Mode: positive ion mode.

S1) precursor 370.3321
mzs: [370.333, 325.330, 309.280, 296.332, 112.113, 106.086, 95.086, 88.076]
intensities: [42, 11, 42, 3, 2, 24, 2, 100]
assignment: ["C22H44NO3+ (precursor)", null, "C20H37O2+ (C2H7NO lost)", null, null, "C4H12NO2+", null, "C4H10NO+"]
Best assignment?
Tentatively the lipid FA 18:1 amide of diethanolamine (C22H43NO3, [M+H]+). Estimated probability 0.54. Eluted at 473 s.

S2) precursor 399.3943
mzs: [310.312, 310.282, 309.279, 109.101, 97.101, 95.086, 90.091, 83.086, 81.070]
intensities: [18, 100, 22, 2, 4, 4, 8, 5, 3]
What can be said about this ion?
Small ions: 90.091 C4H12NO+, 83.086 C6H11+. No confident formula. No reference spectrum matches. Eluted at 603 s.

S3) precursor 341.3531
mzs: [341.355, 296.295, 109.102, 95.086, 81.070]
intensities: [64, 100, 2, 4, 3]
assignment: ["C21H45N2O+ (precursor)", "C19H38NO+ (C2H7N lost)", null, null, null]
Best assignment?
[M+H]+ of C21H44N2O; a weak lead is N-[3-(dimethylamino)propyl]hexadecanamide, CCCCCCCCCCCCCCCC(=O)NCCCN(C)C or something close to it. Estimated probability 0.69. Eluted at 580 s.
Ranked candidates for C21H44N2O [M+H]+: N-[3-(dimethylamino)propyl]hexadecanamide, CCCCCCCCCCCCCCCC(=O)NCCCN(C)C: 0.69; none of these: 0.31

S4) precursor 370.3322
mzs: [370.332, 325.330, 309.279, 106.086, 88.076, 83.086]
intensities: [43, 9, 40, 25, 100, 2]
assignment: ["C22H44NO3+ (precursor)", null, "C20H37O2+ (C2H7NO lost)", "C4H12NO2+", "C4H10NO+", null]
Which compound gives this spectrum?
Tentatively the lipid FA 18:1 amide of diethanolamine (C22H43NO3, [M+H]+). Estimated probability 0.55. Eluted at 532 s.

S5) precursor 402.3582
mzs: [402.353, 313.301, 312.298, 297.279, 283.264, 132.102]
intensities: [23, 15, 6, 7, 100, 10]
assignment: [null, null, null, "C19H37O2+", "C18H35O2+", "C6H14NO2+"]
Annotation?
Best ion formula, uncertain: C23H48NO4+. Estimated probability 0.71. Eluted at 588 s.

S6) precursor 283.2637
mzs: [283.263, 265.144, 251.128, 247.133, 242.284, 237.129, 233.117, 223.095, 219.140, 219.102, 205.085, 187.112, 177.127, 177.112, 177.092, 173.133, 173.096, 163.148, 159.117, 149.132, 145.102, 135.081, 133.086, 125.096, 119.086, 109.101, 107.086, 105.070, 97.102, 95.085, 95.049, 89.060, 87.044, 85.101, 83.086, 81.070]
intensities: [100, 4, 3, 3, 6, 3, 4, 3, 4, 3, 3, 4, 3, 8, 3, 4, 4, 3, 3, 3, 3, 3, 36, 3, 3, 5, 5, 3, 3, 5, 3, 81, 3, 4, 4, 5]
assignment: ["C18H35O2+ (precursor)", null, null, null, null, null, null, null, null, null, null, null, null, null, null, null, null, null, null, null, null, null, null, null, null, "C8H13+", "C8H11+", null, null, "C7H11+", null, null, null, "C6H13+", "C6H11+", "C6H9+"]
Best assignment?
Best ion formula, uncertain: C18H35O2+. Estimated probability 0.55. Eluted at 572 s.

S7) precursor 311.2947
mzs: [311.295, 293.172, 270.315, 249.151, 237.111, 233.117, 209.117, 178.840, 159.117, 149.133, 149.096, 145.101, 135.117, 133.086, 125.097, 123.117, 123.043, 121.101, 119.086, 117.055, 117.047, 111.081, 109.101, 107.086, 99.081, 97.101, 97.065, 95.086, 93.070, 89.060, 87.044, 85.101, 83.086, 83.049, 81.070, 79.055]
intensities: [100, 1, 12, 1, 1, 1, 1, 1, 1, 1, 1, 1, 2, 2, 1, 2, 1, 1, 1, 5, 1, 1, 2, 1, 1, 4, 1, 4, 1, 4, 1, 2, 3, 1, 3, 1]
assignment: ["C20H39O2+ (precursor)", null, null, null, null, null, null, null, null, "C11H17+", null, null, "C10H15+", null, "C8H13O+", "C9H15+", null, "C9H13+", "C9H11+", null, null, "C7H11O+", "C8H13+", "C8H11+", "C6H11O+", "C7H13+", "C6H9O+", "C7H11+", "C7H9+", null, "C4H7O2+", "C6H13+", "C6H11+", "C5H7O+", "C6H9+", "C6H7+"]
What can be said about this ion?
Ion C20H39O2+, likely [M+H]+ of C20H38O2; structure open. Estimated probability 0.73. Eluted at 633 s.

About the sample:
Instrument: Q Exactive
Study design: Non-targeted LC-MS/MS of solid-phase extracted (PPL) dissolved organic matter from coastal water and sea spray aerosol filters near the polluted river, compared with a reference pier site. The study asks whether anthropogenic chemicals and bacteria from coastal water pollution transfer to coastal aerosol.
Run type: blank
Project: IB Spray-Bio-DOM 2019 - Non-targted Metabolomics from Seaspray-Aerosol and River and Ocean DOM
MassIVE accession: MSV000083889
